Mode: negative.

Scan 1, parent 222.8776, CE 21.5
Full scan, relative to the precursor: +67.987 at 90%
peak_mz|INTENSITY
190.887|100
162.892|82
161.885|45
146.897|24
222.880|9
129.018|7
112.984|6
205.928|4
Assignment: Reads as inorganic or metal-containing ion. Estimated probability 0.80. Retention 1709 s.

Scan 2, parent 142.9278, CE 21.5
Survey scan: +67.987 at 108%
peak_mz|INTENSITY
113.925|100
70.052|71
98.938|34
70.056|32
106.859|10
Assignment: Reads as inorganic or metal-containing ion. This scan alone may not settle the call. Estimated probability 0.78. Retention 1710 s.

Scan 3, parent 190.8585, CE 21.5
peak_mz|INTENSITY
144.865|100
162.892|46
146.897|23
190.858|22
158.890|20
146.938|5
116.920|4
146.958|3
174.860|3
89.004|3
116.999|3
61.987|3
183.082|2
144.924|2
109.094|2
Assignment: Reads as inorganic or metal-containing ion. Estimated probability 0.80. The spectrum may be mixed. Retention 1710 s.

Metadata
Organism or sample type: Solanum lycopersicum
MS platform: Thermo Q Exactive Plus Orbitrap
Material: roots
Method: C30 reversed phase, negative mode
Strain: Moneymaker
Extract: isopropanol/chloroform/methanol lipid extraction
Treatment: control (no waterlogging)
Run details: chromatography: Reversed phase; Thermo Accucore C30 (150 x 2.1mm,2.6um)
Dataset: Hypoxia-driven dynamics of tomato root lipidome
